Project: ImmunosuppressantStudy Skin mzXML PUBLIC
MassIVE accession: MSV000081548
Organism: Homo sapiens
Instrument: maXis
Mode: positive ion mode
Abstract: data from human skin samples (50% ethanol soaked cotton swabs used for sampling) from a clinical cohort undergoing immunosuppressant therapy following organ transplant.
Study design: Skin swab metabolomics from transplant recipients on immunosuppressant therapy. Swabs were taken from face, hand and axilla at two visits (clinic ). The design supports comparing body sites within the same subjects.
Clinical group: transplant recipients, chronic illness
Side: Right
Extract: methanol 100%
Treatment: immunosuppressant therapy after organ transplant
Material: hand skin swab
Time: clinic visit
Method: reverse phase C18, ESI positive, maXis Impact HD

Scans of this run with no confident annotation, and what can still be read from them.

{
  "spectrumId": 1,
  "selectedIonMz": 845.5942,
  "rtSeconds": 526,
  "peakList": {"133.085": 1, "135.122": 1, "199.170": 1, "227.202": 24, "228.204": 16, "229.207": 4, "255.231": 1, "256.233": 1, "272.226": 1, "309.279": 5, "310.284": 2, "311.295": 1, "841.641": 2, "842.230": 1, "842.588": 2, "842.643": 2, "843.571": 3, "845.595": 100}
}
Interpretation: Likely CCCCCCCCCCCC(=O)OCCOCCOCCOCCOCCOCCOCCOCCOCCOCCOC(=O)CCCCCCCCCCC or a close isomer (C44H86O13, [M+Na]+). This ion alone may not settle the call. Estimated probability 0.71.
Assigned peaks: 845.595 C44H86NaO13+ precursor; 311.295 C20H39O2+; 309.279 C20H37O2+; 255.231 C16H31O2+; 227.202 C14H27O2+; 199.170 C12H23O2+

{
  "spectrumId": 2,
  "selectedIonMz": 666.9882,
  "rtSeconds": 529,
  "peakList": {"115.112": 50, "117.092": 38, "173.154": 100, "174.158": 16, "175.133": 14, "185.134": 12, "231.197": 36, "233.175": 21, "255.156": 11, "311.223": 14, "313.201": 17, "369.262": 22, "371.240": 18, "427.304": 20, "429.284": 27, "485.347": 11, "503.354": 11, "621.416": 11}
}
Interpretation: Small ions: 173.154 C10H21O2+, 117.092 C6H13O2+.

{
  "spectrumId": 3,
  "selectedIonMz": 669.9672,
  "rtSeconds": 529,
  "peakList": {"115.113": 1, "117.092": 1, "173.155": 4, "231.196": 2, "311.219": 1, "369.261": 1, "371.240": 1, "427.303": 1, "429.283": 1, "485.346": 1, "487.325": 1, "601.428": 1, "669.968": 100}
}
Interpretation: Small ions: 173.155 C10H21O2+, 117.092 C6H13O2+, 115.113 C7H15O+.

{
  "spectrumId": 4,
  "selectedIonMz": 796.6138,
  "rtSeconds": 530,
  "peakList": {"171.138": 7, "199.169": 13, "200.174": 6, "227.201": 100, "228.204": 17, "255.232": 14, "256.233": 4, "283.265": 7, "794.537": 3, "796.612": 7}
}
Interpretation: [M+NH4]+ of C42H82O12; a weak lead is CCCCCCCCCCCC(=O)OCCOCCOCCOCCOCCOCCOCCOCCOCCOC(=O)CCCCCCCCCCC or something close to it. Estimated probability 0.57.
Assigned peaks: 796.612 C42H86NO12+ precursor; 283.265 C18H35O2+; 255.232 C16H31O2+; 227.201 C14H27O2+; 199.169 C12H23O2+; 171.138 C10H19O2+
Chance of each structure for C42H82O12 [M+NH4]+: CCCCCCCCCCCC(=O)OCCOCCOCCOCCOCCOCCOCCOCCOCCOC(=O)CCCCCCCCCCC (57%); CCCCCCCCCCCCCC(=O)OCCOCCOCCOCCOCCOCCOCCOCCOCCOC(=O)CCCCCCCCC (in silico) (3%); something else (40%)

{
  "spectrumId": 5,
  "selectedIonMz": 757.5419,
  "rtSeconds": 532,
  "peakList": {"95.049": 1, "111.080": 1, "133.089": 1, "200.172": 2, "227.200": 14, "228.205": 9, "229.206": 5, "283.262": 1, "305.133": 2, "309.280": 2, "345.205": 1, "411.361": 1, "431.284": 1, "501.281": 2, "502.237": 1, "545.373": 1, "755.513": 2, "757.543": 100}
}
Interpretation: Composition C40H78NaO11+; not identified further. This ion alone may not settle the call.

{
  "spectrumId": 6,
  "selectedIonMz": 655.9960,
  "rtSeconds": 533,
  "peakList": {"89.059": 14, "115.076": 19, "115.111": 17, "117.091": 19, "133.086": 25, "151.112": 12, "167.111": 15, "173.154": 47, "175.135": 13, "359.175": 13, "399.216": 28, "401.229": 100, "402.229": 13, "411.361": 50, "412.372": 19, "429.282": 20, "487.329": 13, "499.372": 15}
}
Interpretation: Small ions: 173.154 C10H21O2+, 151.112 C10H15O+, 133.086 C6H13O3+, 89.059 C4H9O2+. Commonly read as 133.086 (polyethylene glycol unit), though other structures fit.

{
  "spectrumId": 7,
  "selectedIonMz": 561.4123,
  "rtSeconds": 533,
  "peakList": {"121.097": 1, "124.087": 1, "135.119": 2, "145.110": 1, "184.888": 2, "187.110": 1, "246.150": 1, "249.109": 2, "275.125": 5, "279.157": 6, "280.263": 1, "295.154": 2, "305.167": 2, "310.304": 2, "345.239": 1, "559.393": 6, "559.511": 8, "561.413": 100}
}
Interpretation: Ion formula probably C32H58NaO6+. This ion alone may not settle the call.

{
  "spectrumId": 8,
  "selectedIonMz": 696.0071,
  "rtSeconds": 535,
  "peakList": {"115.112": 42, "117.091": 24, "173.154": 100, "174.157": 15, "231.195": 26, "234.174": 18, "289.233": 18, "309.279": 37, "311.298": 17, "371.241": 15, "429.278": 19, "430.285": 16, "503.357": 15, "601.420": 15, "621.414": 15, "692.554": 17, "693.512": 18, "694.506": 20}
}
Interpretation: Small ions: 173.154 C10H21O2+, 115.112 C7H15O+.

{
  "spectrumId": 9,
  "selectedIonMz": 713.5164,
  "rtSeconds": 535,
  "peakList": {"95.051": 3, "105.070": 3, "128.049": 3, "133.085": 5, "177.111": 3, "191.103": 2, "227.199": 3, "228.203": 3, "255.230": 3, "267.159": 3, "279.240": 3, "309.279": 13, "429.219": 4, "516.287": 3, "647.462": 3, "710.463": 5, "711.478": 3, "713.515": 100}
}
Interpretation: Ion formula probably C38H74NaO10+. This ion alone may not settle the call.

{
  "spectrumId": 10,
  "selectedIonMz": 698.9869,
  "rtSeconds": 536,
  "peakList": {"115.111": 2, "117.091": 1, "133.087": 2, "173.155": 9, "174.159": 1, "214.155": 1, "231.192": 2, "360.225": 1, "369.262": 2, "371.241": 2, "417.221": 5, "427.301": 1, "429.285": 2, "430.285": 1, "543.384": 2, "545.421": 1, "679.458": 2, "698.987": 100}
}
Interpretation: Small ions: 173.155 C10H21O2+, 117.091 C6H13O2+.

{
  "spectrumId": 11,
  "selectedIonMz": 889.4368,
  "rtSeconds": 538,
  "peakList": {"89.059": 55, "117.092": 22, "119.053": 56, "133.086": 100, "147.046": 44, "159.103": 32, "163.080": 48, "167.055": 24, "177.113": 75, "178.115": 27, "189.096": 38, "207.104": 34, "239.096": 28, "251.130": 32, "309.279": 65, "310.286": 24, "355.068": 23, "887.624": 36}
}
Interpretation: Small ions: 89.059 C4H9O2+. Commonly read as 89.059 (polyethylene glycol unit), though other structures fit.

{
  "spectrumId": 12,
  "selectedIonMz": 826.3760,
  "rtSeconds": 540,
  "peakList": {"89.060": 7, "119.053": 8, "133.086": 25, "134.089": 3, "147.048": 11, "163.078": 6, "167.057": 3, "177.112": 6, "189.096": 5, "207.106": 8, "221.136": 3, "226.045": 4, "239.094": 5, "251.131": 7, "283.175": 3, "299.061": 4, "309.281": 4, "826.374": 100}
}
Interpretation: Small ions: 133.086 C6H13O3+, 89.060 C4H9O2+. Commonly read as 133.086 (polyethylene glycol unit), 89.060 (polyethylene glycol unit), though other structures fit.

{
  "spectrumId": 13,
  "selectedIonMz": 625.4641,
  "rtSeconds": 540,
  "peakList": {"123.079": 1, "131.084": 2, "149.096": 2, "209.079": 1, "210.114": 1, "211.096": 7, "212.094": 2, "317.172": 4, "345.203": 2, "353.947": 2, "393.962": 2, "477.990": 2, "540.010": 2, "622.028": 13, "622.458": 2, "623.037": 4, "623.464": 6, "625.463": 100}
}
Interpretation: Ion formula probably C34H66NaO8+. This ion alone may not settle the call.

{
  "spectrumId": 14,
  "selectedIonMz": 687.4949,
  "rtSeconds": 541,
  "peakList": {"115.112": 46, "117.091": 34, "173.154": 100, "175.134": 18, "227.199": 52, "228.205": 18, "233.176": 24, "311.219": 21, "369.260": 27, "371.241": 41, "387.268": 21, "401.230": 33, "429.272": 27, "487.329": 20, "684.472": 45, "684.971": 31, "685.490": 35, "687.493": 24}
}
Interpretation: Small ions: 115.112 C7H15O+.

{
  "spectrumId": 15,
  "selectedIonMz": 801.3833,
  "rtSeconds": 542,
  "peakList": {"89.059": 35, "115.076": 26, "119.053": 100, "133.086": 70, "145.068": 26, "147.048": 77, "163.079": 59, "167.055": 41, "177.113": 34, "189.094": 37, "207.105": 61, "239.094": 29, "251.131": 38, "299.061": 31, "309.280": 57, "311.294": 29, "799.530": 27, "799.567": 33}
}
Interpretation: Small ions: 133.086 C6H13O3+, 115.076 C6H11O2+, 89.059 C4H9O2+. Commonly read as 133.086 (polyethylene glycol unit), 89.059 (polyethylene glycol unit), though other structures fit.

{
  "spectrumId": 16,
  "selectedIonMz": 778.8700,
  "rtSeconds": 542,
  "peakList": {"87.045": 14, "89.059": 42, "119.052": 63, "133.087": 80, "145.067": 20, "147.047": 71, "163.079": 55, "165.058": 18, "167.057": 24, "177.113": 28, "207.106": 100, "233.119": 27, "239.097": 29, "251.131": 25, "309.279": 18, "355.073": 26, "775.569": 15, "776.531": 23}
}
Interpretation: Small ions: 133.087 C6H13O3+, 89.059 C4H9O2+, 87.045 C4H7O2+. Commonly read as 133.087 (polyethylene glycol unit), 89.059 (polyethylene glycol unit), though other structures fit.

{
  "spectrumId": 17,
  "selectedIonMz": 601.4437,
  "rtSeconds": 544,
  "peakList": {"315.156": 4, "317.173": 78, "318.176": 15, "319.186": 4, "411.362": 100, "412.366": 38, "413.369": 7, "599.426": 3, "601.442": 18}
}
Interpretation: Ion formula probably C37H61O6+. A better scan would help confirm this. Estimated probability 0.69.
Assigned peaks: 601.442 C37H61O6+ precursor; 411.362 C29H47O+; 317.173 C19H25O4+

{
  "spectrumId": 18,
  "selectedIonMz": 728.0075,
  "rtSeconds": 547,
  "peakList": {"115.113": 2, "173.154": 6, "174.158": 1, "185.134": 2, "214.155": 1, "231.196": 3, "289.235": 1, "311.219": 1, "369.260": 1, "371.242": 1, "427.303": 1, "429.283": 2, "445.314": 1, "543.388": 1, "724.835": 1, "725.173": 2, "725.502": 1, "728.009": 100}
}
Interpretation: Small ions: 173.154 C10H21O2+, 115.113 C7H15O+.

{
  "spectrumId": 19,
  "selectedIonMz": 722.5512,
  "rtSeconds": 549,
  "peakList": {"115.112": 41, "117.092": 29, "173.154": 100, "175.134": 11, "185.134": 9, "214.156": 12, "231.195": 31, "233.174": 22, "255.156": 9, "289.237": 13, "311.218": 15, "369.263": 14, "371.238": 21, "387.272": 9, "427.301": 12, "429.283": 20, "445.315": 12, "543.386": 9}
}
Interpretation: Small ions: 173.154 C10H21O2+, 117.092 C6H13O2+, 115.112 C7H15O+. Ranked ion formulas (unconfirmed): C37H76N3O10+ (93% of fragment height).

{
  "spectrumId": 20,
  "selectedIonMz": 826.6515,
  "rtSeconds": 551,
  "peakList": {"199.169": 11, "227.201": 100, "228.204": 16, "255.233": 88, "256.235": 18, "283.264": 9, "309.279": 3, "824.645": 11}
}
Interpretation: Ion formula probably C44H90NO12+. The selected precursor is its M+2 isotope peak. Estimated probability 0.52.

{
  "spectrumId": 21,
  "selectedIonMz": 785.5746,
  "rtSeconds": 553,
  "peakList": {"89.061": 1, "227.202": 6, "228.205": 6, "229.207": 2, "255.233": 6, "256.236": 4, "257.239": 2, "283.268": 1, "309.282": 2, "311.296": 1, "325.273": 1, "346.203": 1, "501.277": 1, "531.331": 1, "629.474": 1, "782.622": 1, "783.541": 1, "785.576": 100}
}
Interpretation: Composition C42H82NaO11+; not identified further. This ion alone may not settle the call.

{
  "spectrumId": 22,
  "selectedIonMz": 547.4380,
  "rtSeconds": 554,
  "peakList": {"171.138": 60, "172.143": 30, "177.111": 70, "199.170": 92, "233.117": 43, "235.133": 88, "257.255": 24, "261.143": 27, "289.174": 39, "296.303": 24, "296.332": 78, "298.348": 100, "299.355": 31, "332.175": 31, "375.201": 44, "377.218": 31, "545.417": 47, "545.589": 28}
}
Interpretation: Ion formula probably C34H59O5+. A better scan would help confirm this.

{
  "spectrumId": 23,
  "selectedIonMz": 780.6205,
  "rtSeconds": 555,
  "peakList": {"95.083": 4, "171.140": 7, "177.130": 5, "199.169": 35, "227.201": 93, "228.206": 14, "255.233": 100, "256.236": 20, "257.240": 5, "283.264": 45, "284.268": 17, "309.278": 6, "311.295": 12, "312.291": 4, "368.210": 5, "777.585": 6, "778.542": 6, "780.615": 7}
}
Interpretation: C42H86NO11+; most likely C42H82O11 as [M+NH4]+. No structure assigned. Class: Glycerolipids. A better scan would help confirm this. Estimated probability 0.91.
Assigned peaks: 780.615 C42H86NO11+ precursor; 312.291 C19H38NO2+; 311.295 C20H39O2+; 309.278 C20H37O2+; 283.264 C18H35O2+; 255.233 C16H31O2+; 227.201 C14H27O2+; 199.169 C12H23O2+
Chance of each structure for C42H82O11 [M+NH4]+: CCCCCCCCCCCCCC(=O)OCCOCCOCCOCCOCCOCCOCCOCCOC(=O)CCCCCCCCCCC (in silico) (19%); something else (81%)

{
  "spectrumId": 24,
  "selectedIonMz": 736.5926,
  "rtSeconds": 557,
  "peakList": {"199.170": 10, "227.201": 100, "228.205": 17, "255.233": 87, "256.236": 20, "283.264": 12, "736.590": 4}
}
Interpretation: C40H82NO10+; most likely C40H78O10 as [M+NH4]+. No structure assigned. Class: Glycerolipids. A better scan would help confirm this. Estimated probability 0.89.
Assigned peaks: 736.590 C40H82NO10+ precursor; 283.264 C18H35O2+; 255.233 C16H31O2+; 227.201 C14H27O2+; 199.170 C12H23O2+
Chance of each structure for C40H78O10 [M+NH4]+: CCCCCCCCCCCCCC(=O)OCCOCCOCCOCCOCCOCCOCCOC(=O)CCCCCCCCCCC (in silico) (15%); something else (85%)

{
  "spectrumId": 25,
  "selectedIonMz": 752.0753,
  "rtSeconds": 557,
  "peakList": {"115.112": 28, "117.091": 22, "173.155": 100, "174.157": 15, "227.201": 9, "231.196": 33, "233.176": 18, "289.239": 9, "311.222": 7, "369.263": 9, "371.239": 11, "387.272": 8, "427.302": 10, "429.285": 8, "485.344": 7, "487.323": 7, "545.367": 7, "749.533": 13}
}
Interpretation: Small ions: 173.155 C10H21O2+, 117.091 C6H13O2+.
